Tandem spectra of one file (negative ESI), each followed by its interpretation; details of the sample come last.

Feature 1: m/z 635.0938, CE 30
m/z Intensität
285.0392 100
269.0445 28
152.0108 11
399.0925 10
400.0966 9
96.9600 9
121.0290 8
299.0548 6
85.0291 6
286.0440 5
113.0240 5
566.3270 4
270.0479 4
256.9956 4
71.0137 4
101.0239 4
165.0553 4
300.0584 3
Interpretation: Ion formula probably C32H24ClO12-. This ion alone may not settle the call. Eluted at 217 s.
Fragment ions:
  299.0548 C16H11O6-
  285.0392 C15H9O6-
  269.0445 C15H9O5-
  152.0108 C7H4O4-•
  121.0290 C7H5O2-
  113.0240 C5H5O3-
  85.0291 C4H5O2-

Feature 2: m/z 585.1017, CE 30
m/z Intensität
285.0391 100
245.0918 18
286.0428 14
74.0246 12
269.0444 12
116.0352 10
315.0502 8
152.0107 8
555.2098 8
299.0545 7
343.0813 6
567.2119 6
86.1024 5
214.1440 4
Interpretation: Ion formula probably C31H21O12-. This ion alone may not settle the call. Eluted at 218 s.
Fragment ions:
  315.0502 C16H11O7-
  299.0545 C16H11O6-
  285.0391 C15H9O6-
  269.0444 C15H9O5-

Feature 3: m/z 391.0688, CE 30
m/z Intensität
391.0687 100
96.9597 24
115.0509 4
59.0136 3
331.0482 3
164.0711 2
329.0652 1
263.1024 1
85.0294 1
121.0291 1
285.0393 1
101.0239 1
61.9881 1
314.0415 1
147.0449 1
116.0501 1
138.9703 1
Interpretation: Ion formula probably C15H19O10S-. Eluted at 219 s.
Fragment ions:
  391.0687 C15H19O10S- precursor
  331.0482 C13H15O8S- (C2H4O2 lost)
  96.9597 HO4S-
  59.0136 C2H3O2-

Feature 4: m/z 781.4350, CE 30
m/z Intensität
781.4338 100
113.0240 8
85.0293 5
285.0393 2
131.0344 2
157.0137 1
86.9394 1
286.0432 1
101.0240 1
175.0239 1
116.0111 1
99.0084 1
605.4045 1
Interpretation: Ion C41H65O14-, likely [M-H]- of C41H66O14; structure open. Eluted at 218 s.
Fragment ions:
  781.4338 C41H65O14- precursor
  605.4045 C35H57O8-
  285.0393 C15H9O6-
  175.0239 C6H7O6-
  157.0137 C6H5O5-
  131.0344 C5H7O4-
  113.0240 C5H5O3-
  101.0240 C4H5O3-
  99.0084 C4H3O3-
  85.0293 C4H5O2-

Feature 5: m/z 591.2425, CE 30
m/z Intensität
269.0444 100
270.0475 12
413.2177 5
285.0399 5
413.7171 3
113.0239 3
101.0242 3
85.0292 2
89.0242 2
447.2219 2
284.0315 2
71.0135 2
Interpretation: Reads as multiply charged ion. This ion alone may not settle the call. The spectrum may be mixed. Eluted at 219 s.

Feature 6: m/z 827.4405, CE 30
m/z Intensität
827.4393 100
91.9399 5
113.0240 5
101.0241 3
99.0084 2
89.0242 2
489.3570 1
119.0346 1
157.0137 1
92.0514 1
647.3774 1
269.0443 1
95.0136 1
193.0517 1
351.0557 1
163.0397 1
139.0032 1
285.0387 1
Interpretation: Composition C42H67O16-; not identified further. Eluted at 220 s.
Fragment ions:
  827.4393 C42H67O16- precursor
  647.3774 C36H55O10-
  489.3570 C30H49O5-
  351.0557 C12H15O12-
  285.0387 C15H9O6-
  269.0443 C15H9O5-
  163.0397 C9H7O3-
  157.0137 C6H5O5-
  119.0346 C4H7O4-
  113.0240 C5H5O3-
  101.0241 C4H5O3-
  99.0084 C4H3O3-
  95.0136 C5H3O2-
  89.0242 C3H5O3-

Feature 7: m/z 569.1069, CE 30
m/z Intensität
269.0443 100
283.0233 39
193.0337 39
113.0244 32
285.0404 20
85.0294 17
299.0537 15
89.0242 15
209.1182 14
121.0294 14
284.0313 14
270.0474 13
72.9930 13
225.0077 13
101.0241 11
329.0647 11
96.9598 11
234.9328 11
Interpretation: Fragments with one fitting formula: 113.0244 C5H5O3-, 101.0241 C4H5O3-, 89.0242 C3H5O3-, 85.0294 C4H5O2-, 72.9930 C2HO3-. Commonly read as 113.0244 (hexuronic acid or hexose fragment), though other structures fit. No formula scored well. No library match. Eluted at 218 s.

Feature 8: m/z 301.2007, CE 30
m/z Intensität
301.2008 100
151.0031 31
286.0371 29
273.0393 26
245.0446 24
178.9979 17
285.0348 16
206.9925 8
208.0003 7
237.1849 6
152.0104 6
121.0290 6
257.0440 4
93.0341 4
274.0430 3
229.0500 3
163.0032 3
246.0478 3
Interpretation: Ion formula probably C16H29O5-. This scan alone may not settle the call. The spectrum may be mixed. Eluted at 217 s.

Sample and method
Organism: Medicago sativa (alfalfa silage)
Mass spectrometer: Thermo Orbitrap Exploris 120
Run details: method: negative mode; treatment: Lactiplantibacillus plantarum BX62 inoculation; material: alfalfa silage; factor: BX62 inoculation; sample source: BX62 Silage; chromatography: Reversed phase; Phenomenex Kinetex HILIC (50 x 2.1 mm, 2.6 μm)
Data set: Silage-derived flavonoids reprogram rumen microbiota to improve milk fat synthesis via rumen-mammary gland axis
